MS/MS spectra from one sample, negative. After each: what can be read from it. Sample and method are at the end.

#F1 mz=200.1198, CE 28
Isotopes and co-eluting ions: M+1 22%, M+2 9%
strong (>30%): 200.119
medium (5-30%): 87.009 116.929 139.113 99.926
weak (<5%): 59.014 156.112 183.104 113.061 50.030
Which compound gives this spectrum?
Unknown. Retention 13.5 min.

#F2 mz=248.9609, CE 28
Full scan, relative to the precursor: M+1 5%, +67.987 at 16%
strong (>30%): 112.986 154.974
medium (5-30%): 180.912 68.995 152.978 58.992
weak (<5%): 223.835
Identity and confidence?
Reads as inorganic or metal-containing ion. Estimated probability 0.80. Retention 13.5 min.

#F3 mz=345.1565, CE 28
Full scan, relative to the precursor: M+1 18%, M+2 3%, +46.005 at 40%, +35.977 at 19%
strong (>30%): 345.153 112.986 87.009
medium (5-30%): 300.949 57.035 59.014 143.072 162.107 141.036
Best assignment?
Reads as magnesium adduct ion (MgC15H28NO4Cl-). Estimated probability 0.52. Retention 13.5 min.

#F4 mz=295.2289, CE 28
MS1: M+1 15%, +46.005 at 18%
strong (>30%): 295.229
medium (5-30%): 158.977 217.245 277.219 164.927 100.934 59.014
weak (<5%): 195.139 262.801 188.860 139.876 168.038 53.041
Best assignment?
Ion formula probably C18H31O3-. Retention 13.5 min.

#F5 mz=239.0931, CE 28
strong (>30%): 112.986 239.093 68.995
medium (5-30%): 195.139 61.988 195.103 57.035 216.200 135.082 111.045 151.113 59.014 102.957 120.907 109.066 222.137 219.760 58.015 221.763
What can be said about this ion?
Ion formula C12H15O5-; adduct and structure open. This ion alone may not settle the call. Much of the strong signal is not assigned to this ion. The spectrum may be mixed. Retention 13.5 min.

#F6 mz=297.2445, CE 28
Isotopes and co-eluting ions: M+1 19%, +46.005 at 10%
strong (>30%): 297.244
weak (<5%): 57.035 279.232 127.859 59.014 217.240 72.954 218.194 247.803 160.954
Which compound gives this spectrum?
Ion formula C18H33O3-; adduct and structure open. Retention 13.5 min.

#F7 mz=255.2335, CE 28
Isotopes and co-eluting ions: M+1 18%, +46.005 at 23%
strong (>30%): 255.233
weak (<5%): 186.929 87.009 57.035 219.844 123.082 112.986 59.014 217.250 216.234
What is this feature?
Ion formula probably C16H31O2-. May be an in-source fragment. Retention 13.5 min.

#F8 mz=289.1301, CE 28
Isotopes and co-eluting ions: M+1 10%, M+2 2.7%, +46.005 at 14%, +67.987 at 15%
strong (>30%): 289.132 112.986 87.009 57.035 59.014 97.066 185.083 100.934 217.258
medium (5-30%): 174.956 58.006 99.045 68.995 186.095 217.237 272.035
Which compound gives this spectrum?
Fragments with one fitting formula: 99.045 C5H7O2-, 87.009 C3H3O3-, 59.014 C2H3O2-, 57.035 C3H5O-. Retention 13.5 min.

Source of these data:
Organism: Mus musculus
MS platform: Thermo Q Exactive HF hybrid Orbitrap
Material: liver
Medium: standard chow diet
Project: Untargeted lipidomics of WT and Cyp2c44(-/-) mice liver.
